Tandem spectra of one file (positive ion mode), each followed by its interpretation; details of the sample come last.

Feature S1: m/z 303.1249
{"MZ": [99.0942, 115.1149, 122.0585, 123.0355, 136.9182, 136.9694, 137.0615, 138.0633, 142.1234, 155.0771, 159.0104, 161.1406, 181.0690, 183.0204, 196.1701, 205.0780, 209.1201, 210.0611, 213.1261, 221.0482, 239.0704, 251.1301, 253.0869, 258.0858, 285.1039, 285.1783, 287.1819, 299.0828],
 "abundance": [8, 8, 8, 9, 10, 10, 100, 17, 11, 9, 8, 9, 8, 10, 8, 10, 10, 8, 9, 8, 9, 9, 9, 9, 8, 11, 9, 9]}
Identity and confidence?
Ion formula C17H19O5+; adduct and structure open. A better scan would help confirm this. (p = 0.92). It comes off at 1.8 min.
Fragment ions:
  137.0615 C8H9O2+ loss of C9H10O3
  221.0482 C11H9O5+ loss of C6H10
  239.0704 C15H11O3+ loss of C2H8O2
  253.0869 C16H13O3+ loss of CH6O2

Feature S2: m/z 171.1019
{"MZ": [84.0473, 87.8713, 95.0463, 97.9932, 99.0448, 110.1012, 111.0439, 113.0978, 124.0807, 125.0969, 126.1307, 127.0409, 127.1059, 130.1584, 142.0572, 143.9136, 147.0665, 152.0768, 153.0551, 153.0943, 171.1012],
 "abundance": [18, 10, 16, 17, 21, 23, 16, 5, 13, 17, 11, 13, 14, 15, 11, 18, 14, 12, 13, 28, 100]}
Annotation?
Best ion formula, uncertain: C9H15O3+. A better scan would help confirm this. It comes off at 1.9 min.

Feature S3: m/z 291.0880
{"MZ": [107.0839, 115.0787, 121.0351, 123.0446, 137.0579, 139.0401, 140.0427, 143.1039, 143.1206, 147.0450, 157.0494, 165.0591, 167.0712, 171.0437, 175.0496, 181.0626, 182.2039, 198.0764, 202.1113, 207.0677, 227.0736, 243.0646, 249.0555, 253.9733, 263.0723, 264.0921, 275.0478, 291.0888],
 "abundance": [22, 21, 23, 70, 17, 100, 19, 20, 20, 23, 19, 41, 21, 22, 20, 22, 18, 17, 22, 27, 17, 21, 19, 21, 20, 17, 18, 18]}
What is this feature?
Best ion formula, uncertain: C15H15O6+. Much of the strong signal is not assigned to this ion. It comes off at 1.9 min.

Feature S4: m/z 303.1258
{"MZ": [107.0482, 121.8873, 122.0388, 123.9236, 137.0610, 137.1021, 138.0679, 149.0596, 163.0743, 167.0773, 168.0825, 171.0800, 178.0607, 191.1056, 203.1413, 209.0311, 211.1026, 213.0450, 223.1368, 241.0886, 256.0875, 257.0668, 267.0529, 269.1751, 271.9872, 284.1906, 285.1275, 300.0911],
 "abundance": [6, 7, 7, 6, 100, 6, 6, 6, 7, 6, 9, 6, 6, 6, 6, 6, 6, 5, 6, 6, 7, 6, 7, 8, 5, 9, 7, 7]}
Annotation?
Best ion formula, uncertain: C17H19O5+. (p = 0.57). It comes off at 1.9 min.
Fragment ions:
  137.0610 C8H9O2+ loss of C9H10O3
  149.0596 C9H9O2+ loss of C8H10O3
  241.0886 C15H13O3+ loss of C2H6O2

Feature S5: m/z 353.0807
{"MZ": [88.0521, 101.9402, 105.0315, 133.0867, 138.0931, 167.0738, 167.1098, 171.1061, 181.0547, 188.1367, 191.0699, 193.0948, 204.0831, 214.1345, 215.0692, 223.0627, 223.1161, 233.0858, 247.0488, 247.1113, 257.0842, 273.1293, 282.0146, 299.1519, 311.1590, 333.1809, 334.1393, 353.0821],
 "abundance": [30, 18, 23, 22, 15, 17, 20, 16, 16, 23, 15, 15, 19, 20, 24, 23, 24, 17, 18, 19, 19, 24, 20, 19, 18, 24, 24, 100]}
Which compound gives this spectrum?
Best ion formula, uncertain: C18H18KO5+. This ion alone may not settle the call. Much of the strong signal is not assigned to this ion. It comes off at 1.9 min.

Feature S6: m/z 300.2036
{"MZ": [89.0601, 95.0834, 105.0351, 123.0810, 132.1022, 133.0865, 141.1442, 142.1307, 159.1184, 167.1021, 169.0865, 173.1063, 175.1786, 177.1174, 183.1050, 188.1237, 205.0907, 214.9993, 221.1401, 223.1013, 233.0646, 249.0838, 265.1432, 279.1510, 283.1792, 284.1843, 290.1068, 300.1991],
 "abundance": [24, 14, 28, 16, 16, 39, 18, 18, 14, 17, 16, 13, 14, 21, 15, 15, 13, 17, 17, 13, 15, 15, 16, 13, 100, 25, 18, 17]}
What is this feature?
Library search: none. No formula scored well. Losses from the precursor: NH3 to 283.1792. Low-mass fragments fit 89.0601 C4H9O2+. It comes off at 1.9 min.

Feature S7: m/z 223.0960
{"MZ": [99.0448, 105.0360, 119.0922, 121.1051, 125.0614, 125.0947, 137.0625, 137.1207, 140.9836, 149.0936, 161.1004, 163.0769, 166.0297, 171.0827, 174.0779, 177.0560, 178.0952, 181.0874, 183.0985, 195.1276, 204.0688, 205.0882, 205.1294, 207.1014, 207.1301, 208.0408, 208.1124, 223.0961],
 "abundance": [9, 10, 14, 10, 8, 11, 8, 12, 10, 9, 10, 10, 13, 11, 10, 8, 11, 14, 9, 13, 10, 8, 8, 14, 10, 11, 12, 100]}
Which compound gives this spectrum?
Best ion formula, uncertain: C10H16NaO4+. This ion alone may not settle the call. It comes off at 1.9 min.

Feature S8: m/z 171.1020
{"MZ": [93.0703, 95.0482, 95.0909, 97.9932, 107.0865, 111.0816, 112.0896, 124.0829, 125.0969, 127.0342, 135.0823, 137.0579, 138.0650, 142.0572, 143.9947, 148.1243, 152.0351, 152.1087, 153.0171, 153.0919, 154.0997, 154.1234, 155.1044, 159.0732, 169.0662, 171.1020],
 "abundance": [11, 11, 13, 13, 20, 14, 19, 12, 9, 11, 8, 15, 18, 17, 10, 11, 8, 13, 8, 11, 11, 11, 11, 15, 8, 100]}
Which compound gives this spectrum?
Best ion formula, uncertain: C9H15O3+. It comes off at 1.9 min.

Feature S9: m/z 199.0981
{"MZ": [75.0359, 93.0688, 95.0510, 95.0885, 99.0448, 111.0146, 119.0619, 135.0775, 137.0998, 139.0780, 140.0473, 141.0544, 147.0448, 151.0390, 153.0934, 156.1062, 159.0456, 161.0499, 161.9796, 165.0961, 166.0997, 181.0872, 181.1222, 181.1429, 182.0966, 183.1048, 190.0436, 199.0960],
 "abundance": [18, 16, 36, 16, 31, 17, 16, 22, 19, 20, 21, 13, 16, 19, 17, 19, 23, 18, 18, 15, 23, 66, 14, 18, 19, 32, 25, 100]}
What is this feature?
Ion formula C10H15O4+; adduct and structure open. It comes off at 1.9 min.

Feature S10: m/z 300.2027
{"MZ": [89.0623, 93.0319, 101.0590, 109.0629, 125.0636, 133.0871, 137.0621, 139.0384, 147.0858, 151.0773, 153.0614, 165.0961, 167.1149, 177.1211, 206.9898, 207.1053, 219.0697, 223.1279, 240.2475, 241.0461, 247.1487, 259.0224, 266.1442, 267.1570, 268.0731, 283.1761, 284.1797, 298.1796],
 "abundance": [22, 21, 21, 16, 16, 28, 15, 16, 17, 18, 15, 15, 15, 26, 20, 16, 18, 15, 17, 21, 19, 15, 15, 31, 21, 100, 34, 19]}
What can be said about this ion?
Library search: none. No formula scored well. Losses from the precursor: NH3 to 283.1761. It comes off at 1.9 min.

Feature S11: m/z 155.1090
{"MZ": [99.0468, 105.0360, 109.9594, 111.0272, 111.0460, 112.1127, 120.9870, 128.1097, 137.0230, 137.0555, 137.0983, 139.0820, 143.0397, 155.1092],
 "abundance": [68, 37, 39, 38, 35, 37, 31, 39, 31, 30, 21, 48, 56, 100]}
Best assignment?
Best ion formula, uncertain: C9H15O2+. A better scan would help confirm this. Much of the strong signal is not assigned to this ion. It comes off at 1.9 min.

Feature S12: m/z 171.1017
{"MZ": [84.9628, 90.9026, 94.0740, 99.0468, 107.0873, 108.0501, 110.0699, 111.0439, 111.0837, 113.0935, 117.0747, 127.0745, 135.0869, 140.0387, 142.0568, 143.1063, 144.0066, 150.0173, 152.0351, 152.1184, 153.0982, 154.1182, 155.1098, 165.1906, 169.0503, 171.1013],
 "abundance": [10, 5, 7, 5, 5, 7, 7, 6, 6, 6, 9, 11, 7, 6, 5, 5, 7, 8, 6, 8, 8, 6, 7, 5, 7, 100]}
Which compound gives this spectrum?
Best ion formula, uncertain: C9H15O3+. A better scan would help confirm this. It comes off at 1.9 min.

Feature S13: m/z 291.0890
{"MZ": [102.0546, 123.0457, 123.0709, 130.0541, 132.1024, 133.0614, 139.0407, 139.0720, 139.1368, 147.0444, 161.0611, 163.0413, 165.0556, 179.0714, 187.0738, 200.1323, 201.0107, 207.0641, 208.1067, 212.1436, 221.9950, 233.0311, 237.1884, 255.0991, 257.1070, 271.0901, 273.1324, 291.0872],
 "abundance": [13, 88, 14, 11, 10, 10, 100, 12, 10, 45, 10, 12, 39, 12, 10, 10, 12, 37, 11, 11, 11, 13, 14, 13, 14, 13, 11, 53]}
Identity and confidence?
Tentatively epicatechin, Oc1cc(O)c2c(c1)OC(c1ccc(O)c(O)c1)C(O)C2 (C15H14O6, [M+H]+). Likely class: Flavonoids. (p = 0.56). It comes off at 1.9 min.
Possible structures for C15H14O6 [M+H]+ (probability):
  epicatechin, Oc1cc(O)c2c(c1)OC(c1ccc(O)c(O)c1)C(O)C2 0.56
  2-(2,3-dihydroxyphenyl)-3,4-dihydro-2H-chromene-3,5,7-triol, Oc1cc(O)c2c(c1)OC(c1cccc(O)c1O)C(O)C2 0.03
  other 0.41
Fragment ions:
  123.0457 C7H7O2+ loss of C8H8O4
  139.0407 C7H7O3+ loss of C8H8O3
  147.0444 C9H7O2+ loss of C6H8O4
  161.0611 C10H9O2+ loss of C5H6O4
  163.0413 C9H7O3+ loss of C6H8O3
  165.0556 C9H9O3+ loss of C6H6O3
  179.0714 C10H11O3+ loss of C5H4O3
  291.0872 C15H15O6+ (precursor)

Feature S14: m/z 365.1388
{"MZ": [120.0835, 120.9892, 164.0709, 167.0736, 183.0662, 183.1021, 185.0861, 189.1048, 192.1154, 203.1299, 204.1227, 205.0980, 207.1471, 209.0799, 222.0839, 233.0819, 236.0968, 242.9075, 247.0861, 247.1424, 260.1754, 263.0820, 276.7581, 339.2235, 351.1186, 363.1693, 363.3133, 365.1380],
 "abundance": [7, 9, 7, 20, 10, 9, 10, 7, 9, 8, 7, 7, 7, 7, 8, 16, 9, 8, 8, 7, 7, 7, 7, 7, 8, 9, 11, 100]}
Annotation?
Ion formula C20H22NaO5+; adduct and structure open. This ion alone may not settle the call. It comes off at 1.9 min.

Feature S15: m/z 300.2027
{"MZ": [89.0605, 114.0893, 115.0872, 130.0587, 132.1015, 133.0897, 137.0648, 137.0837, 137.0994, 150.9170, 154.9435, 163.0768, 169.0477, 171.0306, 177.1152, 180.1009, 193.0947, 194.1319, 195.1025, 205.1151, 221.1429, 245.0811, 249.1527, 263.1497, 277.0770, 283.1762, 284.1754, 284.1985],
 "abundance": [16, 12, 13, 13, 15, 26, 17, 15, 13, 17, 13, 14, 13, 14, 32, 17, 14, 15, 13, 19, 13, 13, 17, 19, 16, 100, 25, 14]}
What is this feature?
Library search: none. Tentative formulas, best first: C13H26N5O3+, score 0.26. Losses from the precursor: NH3 to 283.1762. Low-mass fragments fit 115.0872 C5H11N2O+, 89.0605 C4H9O2+. It comes off at 1.9 min.

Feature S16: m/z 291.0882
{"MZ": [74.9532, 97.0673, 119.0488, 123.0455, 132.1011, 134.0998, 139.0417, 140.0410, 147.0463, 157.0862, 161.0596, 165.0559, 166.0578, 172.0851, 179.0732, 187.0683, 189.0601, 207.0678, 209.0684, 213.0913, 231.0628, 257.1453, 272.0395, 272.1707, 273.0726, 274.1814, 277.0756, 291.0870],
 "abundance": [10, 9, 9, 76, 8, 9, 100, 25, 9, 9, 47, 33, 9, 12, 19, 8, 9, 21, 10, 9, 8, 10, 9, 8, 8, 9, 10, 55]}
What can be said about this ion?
Tentatively epicatechin, Oc1cc(O)c2c(c1)OC(c1ccc(O)c(O)c1)C(O)C2 (C15H14O6, [M+H]+). (p = 0.56). It comes off at 2.0 min.
Possible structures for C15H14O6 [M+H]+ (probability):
  epicatechin, Oc1cc(O)c2c(c1)OC(c1ccc(O)c(O)c1)C(O)C2 0.56
  O=C1C=CC(C2Oc3cc(O)cc(O)c3CC2O)CC1=O 0.05
  2-(2,3-dihydroxyphenyl)-3,4-dihydro-2H-chromene-3,5,7-triol, Oc1cc(O)c2c(c1)OC(c1cccc(O)c1O)C(O)C2 0.04
  other 0.35
Fragment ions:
  97.0673 C6H9O+ loss of C9H6O5
  119.0488 C8H7O+ loss of C7H8O5
  123.0455 C7H7O2+ loss of C8H8O4
  139.0417 C7H7O3+ loss of C8H8O3
  147.0463 C9H7O2+ loss of C6H8O4
  161.0596 C10H9O2+ loss of C5H6O4
  165.0559 C9H9O3+ loss of C6H6O3
  179.0732 C10H11O3+ loss of C5H4O3
  207.0678 C11H11O4+ loss of C4H4O2
  213.0913 C14H13O2+ loss of CH2O4
  277.0756 C14H13O6+ loss of CH2
  291.0870 C15H15O6+ (precursor)

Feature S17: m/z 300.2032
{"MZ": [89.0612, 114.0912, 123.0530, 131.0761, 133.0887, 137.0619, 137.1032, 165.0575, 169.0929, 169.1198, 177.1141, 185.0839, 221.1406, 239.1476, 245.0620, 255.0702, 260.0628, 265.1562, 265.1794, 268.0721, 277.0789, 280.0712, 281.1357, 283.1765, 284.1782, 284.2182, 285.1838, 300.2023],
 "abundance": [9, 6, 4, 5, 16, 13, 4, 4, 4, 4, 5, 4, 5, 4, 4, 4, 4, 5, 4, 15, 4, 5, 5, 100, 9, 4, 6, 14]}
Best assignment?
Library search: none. No formula scored well. Losses from the precursor: NH3 to 283.1765. Low-mass fragments fit 89.0612 C4H9O2+. It comes off at 2.0 min.

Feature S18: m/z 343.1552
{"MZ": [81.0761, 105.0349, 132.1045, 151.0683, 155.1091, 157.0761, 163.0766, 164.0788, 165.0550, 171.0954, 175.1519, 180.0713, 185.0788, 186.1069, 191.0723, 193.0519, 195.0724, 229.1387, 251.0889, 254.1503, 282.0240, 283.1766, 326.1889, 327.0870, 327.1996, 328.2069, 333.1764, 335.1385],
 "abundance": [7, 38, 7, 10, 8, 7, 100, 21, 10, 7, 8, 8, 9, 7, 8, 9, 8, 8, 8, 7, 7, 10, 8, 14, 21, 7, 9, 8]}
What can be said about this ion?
Likely Di(propylene glycol) dibenzoate, CC(COCC(C)OC(=O)c1ccccc1)OC(=O)c1ccccc1 or a close isomer (C20H22O5, [M+H]+). (p = 0.74). It comes off at 2.0 min.
Possible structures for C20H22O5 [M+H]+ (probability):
  Di(propylene glycol) dibenzoate, CC(COCC(C)OC(=O)c1ccccc1)OC(=O)c1ccccc1 0.43
  2-(2-benzoyloxypropoxy)propyl benzoate, CC(COC(=O)c1ccccc1)OCC(C)OC(=O)c1ccccc1 0.06
  3-(3-benzoyloxypropoxy)propyl benzoate, O=C(OCCCOCCCOC(=O)c1ccccc1)c1ccccc1 0.06
  other 0.45
Fragment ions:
  105.0349 C7H5O+
  155.1091 C9H15O2+ loss of C11H8O3
  163.0766 C10H11O2+ loss of C10H12O3
  165.0550 C9H9O3+ loss of C11H14O2
  191.0723 C11H11O3+ loss of C9H12O2
  193.0519 C10H9O4+ loss of C10H14O

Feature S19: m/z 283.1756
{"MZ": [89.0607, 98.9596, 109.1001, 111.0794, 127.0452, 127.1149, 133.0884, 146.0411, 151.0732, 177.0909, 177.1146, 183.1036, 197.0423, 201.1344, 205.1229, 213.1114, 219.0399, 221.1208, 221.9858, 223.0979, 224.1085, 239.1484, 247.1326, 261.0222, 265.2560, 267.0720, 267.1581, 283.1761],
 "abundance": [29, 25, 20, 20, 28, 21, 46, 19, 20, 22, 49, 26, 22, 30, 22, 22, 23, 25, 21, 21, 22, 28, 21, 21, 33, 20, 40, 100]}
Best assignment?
Best ion formula, uncertain: C12H27O7+. A better scan would help confirm this. Much of the strong signal is not assigned to this ion. It comes off at 2.0 min.

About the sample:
Organism: Homo sapiens
Acquired on: maXis
Preparation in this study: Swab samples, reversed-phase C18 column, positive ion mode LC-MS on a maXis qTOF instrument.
Sample: method: C18 column, positive mode, maXis; material: skin swab, foot
Title: Surferbiome Morocco
Keywords: surferbiome, americangut
